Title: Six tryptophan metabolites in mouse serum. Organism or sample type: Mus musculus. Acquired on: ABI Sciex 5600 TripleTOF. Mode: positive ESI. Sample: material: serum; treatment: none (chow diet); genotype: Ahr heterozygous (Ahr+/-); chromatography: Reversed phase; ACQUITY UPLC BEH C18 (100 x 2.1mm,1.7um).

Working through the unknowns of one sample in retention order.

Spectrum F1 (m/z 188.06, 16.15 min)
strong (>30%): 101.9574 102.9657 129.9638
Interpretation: Likely inorganic or metal-containing ion. (p = 0.80)

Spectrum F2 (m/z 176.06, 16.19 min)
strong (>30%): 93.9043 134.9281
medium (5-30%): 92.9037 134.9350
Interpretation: Likely inorganic or metal-containing ion. (p = 0.80)

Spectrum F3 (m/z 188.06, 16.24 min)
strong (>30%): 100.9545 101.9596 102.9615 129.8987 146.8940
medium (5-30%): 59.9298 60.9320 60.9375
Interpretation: Likely inorganic or metal-containing ion. (p = 0.80)

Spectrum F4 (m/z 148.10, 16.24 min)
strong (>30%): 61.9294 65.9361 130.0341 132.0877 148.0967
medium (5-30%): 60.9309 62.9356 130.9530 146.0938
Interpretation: Likely inorganic or metal-containing ion. This scan alone may not settle the call. (p = 0.78)

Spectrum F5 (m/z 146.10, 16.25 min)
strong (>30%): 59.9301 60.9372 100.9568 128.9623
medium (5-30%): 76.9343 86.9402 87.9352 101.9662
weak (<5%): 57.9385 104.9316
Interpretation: Likely inorganic or metal-containing ion. (p = 0.80)

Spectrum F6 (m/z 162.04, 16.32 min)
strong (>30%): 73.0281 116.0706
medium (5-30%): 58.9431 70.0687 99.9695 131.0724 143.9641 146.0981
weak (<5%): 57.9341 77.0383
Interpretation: Low-mass fragments fit 73.0281 C3H5O2+.

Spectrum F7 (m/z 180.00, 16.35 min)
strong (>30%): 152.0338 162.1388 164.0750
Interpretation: Likely inorganic or metal-containing ion. This scan alone may not settle the call. (p = 0.78)

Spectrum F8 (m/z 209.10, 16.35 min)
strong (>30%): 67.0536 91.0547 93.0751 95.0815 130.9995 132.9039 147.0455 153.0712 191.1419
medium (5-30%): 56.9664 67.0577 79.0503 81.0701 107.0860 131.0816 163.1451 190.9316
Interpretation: Likely inorganic or metal-containing ion. This scan alone may not settle the call. (p = 0.78)

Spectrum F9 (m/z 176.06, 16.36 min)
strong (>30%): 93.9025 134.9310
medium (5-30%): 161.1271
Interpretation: Likely inorganic or metal-containing ion. This scan alone may not settle the call. (p = 0.78)

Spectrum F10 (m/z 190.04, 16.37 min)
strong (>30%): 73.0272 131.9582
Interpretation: Likely inorganic or metal-containing ion. This scan alone may not settle the call. (p = 0.78)

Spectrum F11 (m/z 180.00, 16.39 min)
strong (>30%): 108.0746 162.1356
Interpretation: Likely inorganic or metal-containing ion. This scan alone may not settle the call. (p = 0.78)

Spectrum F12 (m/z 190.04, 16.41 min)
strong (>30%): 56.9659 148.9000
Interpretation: Likely inorganic or metal-containing ion. This scan alone may not settle the call. (p = 0.78)

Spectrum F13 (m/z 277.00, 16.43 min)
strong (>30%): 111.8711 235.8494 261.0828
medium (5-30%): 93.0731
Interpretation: Likely inorganic or metal-containing ion. This scan alone may not settle the call. (p = 0.78)

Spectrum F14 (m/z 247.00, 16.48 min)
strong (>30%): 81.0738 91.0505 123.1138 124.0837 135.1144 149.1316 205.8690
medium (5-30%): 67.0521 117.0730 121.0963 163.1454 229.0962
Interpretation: Likely inorganic or metal-containing ion. This scan alone may not settle the call. (p = 0.78)

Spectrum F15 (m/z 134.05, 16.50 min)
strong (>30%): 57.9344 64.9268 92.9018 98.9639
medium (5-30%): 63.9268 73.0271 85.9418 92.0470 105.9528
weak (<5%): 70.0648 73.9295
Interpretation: Likely inorganic or metal-containing ion. (p = 0.80)

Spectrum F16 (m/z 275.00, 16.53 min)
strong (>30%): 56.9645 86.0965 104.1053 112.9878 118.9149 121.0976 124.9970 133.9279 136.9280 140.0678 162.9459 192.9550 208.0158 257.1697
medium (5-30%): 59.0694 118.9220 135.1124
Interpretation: Likely inorganic or metal-containing ion. This scan alone may not settle the call. (p = 0.78)

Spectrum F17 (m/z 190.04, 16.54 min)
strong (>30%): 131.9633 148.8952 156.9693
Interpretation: Likely inorganic or metal-containing ion. This scan alone may not settle the call. (p = 0.78)

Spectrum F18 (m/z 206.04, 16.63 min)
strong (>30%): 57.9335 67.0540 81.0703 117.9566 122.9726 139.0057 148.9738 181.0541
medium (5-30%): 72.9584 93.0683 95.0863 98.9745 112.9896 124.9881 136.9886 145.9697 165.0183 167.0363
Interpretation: Unknown.

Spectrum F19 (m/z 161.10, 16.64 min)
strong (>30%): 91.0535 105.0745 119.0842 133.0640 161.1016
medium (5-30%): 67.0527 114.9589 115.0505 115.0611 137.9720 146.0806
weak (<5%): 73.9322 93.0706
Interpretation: No annotation.

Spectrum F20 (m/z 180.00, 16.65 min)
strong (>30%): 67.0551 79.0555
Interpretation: Likely inorganic or metal-containing ion. This scan alone may not settle the call. (p = 0.78)

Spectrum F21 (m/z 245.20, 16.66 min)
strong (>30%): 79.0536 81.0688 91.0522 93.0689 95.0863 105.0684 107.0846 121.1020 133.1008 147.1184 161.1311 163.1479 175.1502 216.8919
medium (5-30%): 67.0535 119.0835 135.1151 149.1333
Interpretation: Likely inorganic or metal-containing ion. This scan alone may not settle the call. (p = 0.78)

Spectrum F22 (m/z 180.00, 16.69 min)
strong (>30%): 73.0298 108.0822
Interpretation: Likely inorganic or metal-containing ion. This scan alone may not settle the call. (p = 0.78)

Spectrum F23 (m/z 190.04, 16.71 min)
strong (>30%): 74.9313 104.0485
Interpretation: Likely inorganic or metal-containing ion. This scan alone may not settle the call. (p = 0.78)

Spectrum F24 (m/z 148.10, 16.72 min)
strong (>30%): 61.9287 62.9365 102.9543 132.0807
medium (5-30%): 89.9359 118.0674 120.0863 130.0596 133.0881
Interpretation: Likely inorganic or metal-containing ion. This scan alone may not settle the call. (p = 0.78) The spectrum may be mixed.

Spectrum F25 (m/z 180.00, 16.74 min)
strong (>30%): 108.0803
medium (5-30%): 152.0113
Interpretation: Likely inorganic or metal-containing ion. This scan alone may not settle the call. (p = 0.78)
